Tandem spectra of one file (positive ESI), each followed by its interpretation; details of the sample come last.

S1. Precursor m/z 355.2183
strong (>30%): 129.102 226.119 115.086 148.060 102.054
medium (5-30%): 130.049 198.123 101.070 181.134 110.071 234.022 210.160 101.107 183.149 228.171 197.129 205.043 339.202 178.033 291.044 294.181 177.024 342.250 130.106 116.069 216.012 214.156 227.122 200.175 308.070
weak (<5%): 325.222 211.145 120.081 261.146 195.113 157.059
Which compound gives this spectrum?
Low-mass fragments fit 116.069 C5H10NO2+, 115.086 C5H11N2O+, 102.054 C4H8NO2+, 101.107 C5H13N2+, 101.070 C4H9N2O+. Retention time: 3.9 min.

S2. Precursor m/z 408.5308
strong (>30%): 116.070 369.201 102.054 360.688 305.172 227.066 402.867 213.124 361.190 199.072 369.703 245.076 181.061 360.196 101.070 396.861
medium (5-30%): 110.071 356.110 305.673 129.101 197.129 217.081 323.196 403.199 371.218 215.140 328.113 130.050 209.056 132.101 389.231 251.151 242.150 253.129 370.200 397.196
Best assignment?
Low-mass fragments fit 116.070 C5H10NO2+, 102.054 C4H8NO2+, 101.070 C4H9N2O+. Retention time: 3.9 min.

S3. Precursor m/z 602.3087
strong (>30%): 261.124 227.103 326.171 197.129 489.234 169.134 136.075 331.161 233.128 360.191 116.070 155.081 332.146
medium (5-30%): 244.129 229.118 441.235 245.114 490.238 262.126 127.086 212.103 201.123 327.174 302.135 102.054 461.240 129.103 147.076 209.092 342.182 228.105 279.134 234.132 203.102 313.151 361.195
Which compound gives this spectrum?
Low-mass fragments fit 116.070 C5H10NO2+, 102.054 C4H8NO2+. Retention time: 3.9 min.

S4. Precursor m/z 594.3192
strong (>30%): 337.223 594.325 [C27H44N7O8+ precursor] 155.081 [C7H11N2O2+] 230.114 365.218 183.149 [C10H19N2O+] 252.135
medium (5-30%): 331.161 338.227 240.170 [C12H22N3O2+] 366.221 127.086 [C6H11N2O+] 300.155 211.144 [C11H19N2O2+] 184.152 212.103 [C9H14N3O3+] 156.083 268.167 231.117 462.271 [C23H36N5O5+] 201.123 [C9H17N2O3+] 213.087 577.299 [C27H41N6O8+ loss of NH3] 229.118
weak (<5%): 203.103 102.054 [C4H8NO2+] 253.139 314.133 224.139 [C11H18N3O2+] 133.060 434.277 197.127 110.071 129.102 209.093 313.152
What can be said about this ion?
Tentatively CCC(C)C(NC(=O)C1CCCN1C(=O)CNC(=O)C1CCCN1)C(=O)N1CCCC1C(=O)NC(CC(N)=O)C(=O)O or a related isomer (C27H43N7O8, [M+H]+). Retention time: 3.9 min.
Ranked candidates for C27H43N7O8 [M+H]+: CCC(C)C(NC(=O)C1CCCN1C(=O)CNC(=O)C1CCCN1)C(=O)N1CCCC1C(=O)NC(CC(N)=O)C(=O)O: 0.67 | CC(C)CC(NC(=O)C1CCCN1C(=O)CNC(=O)C1CCCN1)C(=O)N1CCCC1C(=O)NC(CC(N)=O)C(=O)O (in silico): 0.04 | something else: 0.29

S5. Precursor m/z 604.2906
strong (>30%): 604.297 [C29H42N5O9+ precursor] 261.124 227.102 [C10H15N2O4+] 489.234 [C24H33N4O7+] 326.171 233.128 136.075 [C8H10NO+] 169.133 [C9H17N2O+] 197.128 [C10H17N2O2+]
medium (5-30%): 360.192 116.070 [C5H10NO2+] 441.234 245.114 229.118 [C10H17N2O4+] 490.236 461.239 262.127 201.124 [C9H17N2O3+] 327.174 234.132 228.106 361.195 342.182 170.136
weak (<5%): 198.132 137.078 129.102 [C6H13N2O+] 126.054 [C6H8NO2+] 442.239 298.177 344.182 462.244 293.113 102.055 491.239 209.092
What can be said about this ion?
Likely beta-casochemotide-1, CC(C)C(NC(=O)C1CCCN1C(=O)C(N)Cc1ccc(O)cc1)C(=O)NC(CCC(=O)O)C(=O)N1CCCC1C(=O)O or a close isomer (C29H41N5O9, [M+H]+). Likely class: Polypeptides. Retention time: 4.0 min.
Ranked candidates for C29H41N5O9 [M+H]+: beta-casochemotide-1, CC(C)C(NC(=O)C1CCCN1C(=O)C(N)Cc1ccc(O)cc1)C(=O)NC(CCC(=O)O)C(=O)N1CCCC1C(=O)O: 0.74 | something else: 0.26

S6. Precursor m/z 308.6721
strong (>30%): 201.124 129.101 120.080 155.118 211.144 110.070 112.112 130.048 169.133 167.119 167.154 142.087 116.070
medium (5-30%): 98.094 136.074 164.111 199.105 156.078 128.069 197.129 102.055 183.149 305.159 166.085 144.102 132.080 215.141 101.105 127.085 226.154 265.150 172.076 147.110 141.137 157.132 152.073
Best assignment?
Low-mass fragments fit 102.055 C4H8NO2+, 101.105 C5H13N2+, 98.094 C6H12N+. Retention time: 4.0 min.

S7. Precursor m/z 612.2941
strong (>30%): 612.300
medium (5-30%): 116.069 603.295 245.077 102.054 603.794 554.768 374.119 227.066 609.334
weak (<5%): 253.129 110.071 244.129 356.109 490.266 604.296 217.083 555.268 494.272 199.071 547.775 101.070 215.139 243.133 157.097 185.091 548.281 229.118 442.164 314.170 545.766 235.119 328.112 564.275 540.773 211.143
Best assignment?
Precursor loses CH2O2 + H2O to 548.281. Low-mass fragments fit 116.069 C5H10NO2+, 102.054 C4H8NO2+, 101.070 C4H9N2O+. Retention time: 4.0 min.

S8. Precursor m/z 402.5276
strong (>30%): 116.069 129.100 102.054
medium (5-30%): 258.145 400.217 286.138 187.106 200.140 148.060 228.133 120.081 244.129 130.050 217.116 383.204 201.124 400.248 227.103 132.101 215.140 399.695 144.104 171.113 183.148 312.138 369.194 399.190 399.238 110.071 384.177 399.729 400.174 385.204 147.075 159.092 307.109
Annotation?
Low-mass fragments fit 116.069 C5H10NO2+, 102.054 C4H8NO2+. Retention time: 4.0 min.

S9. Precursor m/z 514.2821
strong (>30%): 415.218 [C18H31N4O7+ loss of C5H9NO] 514.286 [C23H40N5O8+ precursor] 284.124 [C12H18N3O5+] 213.123 [C10H17N2O3+] 155.081 [C7H11N2O2+] 197.129 [C10H17N2O2+]
medium (5-30%): 169.134 [C9H17N2O+] 383.193 243.134 416.222 187.071 [C7H11N2O4+] 214.126 127.086 [C6H11N2O+] 199.144 [C10H19N2O2+] 256.129 302.135 [C12H20N3O6+] 159.077 [C6H11N2O3+] 171.149 [C9H19N2O+] 132.101 [C6H14NO2+] 285.127 254.150 116.070 [C5H10NO2+] 318.166 102.054 [C4H8NO2+] 397.208 [C18H29N4O6+] 261.145 355.198 401.203
weak (<5%): 126.054 [C6H8NO2+] 156.083 98.059 [C5H8NO+] 198.131 200.147 417.224 384.195 369.213
Annotation?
Ion C23H40N5O8+, likely [M+H]+ of C23H39N5O8; structure open. Retention time: 4.1 min.

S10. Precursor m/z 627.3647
strong (>30%): 329.182 627.370 [C29H51N6O9+ precursor] 217.118 173.128 [C8H17N2O2+] 529.298 216.098 [C8H14N3O4+] 411.260 201.123 [C9H17N2O3+] 244.093 197.128 [C10H17N2O2+] 312.191
medium (5-30%): 318.166 211.145 183.150 [C10H19N2O+] 199.071 314.075 169.133 [C9H17N2O+] 427.157 [C16H23N6O8+] 330.185 597.837 310.212 227.066 598.341 [C28H48N5O9+ loss of CH3N] 229.118 528.304 [C24H42N5O8+ loss of C5H9NO] 383.230 393.251 530.302 218.122 130.049 [C5H8NO3+] 102.054 [C4H8NO2+] 183.113 [C9H15N2O2+] 412.263 313.195 215.138 [C10H19N2O3+] 619.834
Identity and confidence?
Tentatively CCC(C)C(NC(=O)C1CCCN1C(=O)C(N)C(C)C)C(=O)NC(C(=O)N1CCCC1C(=O)NC(C(=O)O)C(C)O)C(C)O or a related isomer (C29H50N6O9, [M+H]+). Likely class: Polypeptides. Retention time: 4.1 min.
Ranked candidates for C29H50N6O9 [M+H]+: CCC(C)C(NC(=O)C1CCCN1C(=O)C(N)C(C)C)C(=O)NC(C(=O)N1CCCC1C(=O)NC(C(=O)O)C(C)O)C(C)O: 0.29 | CC(C)CC(NC(=O)C1CCCN1C(=O)C(N)C(C)C)C(=O)NC(C(=O)N1CCCC1C(=O)NC(C(=O)O)C(C)O)C(C)O (in silico): 0.05 | something else: 0.66

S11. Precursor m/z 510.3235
strong (>30%): 213.123 [C10H17N2O3+]
medium (5-30%): 415.219 284.124 [C12H18N3O5+] 199.144 [C10H19N2O2+] 155.081 [C7H11N2O2+] 171.149 [C9H19N2O+] 197.128 [C10H17N2O2+] 214.126 116.070 [C5H10NO2+] 169.133 [C9H17N2O+] 383.193 [C17H27N4O6+] 243.134 187.072 [C7H11N2O4+]
weak (<5%): 312.192 [C15H26N3O4+] 256.129 127.086 132.101 298.213 102.054 302.136 416.222 159.077 254.150 200.147 318.166 397.209
What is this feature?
Likely CC(C)C(N)C(=O)NC(C(=O)NC(C(=O)N1CCCC1C(=O)N1CCCC1C(=O)O)C(C)C)C(C)C or a close isomer (C25H43N5O6, [M+H]+). Likely class: Polypeptides. Retention time: 4.1 min.
Ranked candidates for C25H43N5O6 [M+H]+: CC(C)C(N)C(=O)NC(C(=O)NC(C(=O)N1CCCC1C(=O)N1CCCC1C(=O)O)C(C)C)C(C)C: 0.72 | something else: 0.28

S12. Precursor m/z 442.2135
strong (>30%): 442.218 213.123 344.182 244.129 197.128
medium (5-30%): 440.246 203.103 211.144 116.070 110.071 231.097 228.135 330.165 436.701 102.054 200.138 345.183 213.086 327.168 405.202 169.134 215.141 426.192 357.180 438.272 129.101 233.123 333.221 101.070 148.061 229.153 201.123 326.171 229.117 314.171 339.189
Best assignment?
Low-mass fragments fit 169.134 C9H17N2O+, 116.070 C5H10NO2+, 102.054 C4H8NO2+, 101.070 C4H9N2O+. Tentative formulas, best first: C24H32N3O3S+ 0.20. Retention time: 4.1 min.

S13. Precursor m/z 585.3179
strong (>30%): 585.323 [C26H45N6O9+ precursor] 226.119 486.256 [C21H36N5O8+ loss of C5H9NO] 197.128 [C10H17N2O2+]
medium (5-30%): 101.070 [C4H9N2O+] 325.187 169.134 [C9H17N2O+] 339.203 227.103 148.060 198.125 115.086 [C5H11N2O+] 438.271 227.121 487.255 [C25H35N4O6+ loss of CH10N2O3] 371.193 [C16H27N4O6+] 211.144 [C11H19N2O2+] 199.108 [C9H15N2O3+] 214.155 244.129 469.230 [C21H33N4O8+] 183.149 [C10H19N2O+] 261.144 389.204 473.226 340.190 102.054 [C4H8NO2+] 242.150
weak (<5%): 307.176 225.123 [C11H17N2O3+] 326.174 126.054 [C6H8NO2+] 410.275 472.239 118.085 [C5H12NO2+] 372.177 [C16H26N3O7+]
Which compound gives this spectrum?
Tentatively CC(C)CC(NC(=O)C(CCC(N)=O)NC(=O)C1CCCN1C(=O)C(N)C(C)C)C(=O)NC(CCC(=O)O)C(=O)O or a related isomer (C26H44N6O9, [M+H]+). Likely class: Polypeptides. Retention time: 4.2 min.
Ranked candidates for C26H44N6O9 [M+H]+: CC(C)CC(NC(=O)C(CCC(N)=O)NC(=O)C1CCCN1C(=O)C(N)C(C)C)C(=O)NC(CCC(=O)O)C(=O)O: 0.26 | something else: 0.74

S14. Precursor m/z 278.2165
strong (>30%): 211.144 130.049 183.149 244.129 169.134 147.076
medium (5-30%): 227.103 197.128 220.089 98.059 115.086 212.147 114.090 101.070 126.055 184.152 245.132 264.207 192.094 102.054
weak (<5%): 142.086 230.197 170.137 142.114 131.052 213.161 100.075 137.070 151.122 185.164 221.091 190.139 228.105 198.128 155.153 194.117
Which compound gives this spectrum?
Low-mass fragments fit 115.086 C5H11N2O+, 101.070 C4H9N2O+. Retention time: 4.2 min.

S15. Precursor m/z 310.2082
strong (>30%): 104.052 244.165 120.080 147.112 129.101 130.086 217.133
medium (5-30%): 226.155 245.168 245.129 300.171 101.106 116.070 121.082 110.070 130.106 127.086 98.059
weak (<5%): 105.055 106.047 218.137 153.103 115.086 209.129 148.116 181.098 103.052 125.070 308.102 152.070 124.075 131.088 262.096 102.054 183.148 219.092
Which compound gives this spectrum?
Low-mass fragments fit 116.070 C5H10NO2+, 101.106 C5H13N2+. Retention time: 4.2 min.

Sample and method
Sample origin: Photorhabdus or Xenorhabdus
Acquired on: impact
Preparation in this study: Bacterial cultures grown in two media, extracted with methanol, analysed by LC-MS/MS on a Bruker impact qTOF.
Method: Bruker impact qTOF LC-MS/MS
Material: bacterial culture extract
Extract: methanol
Data set: PhotoXeno Thai screen
Accession: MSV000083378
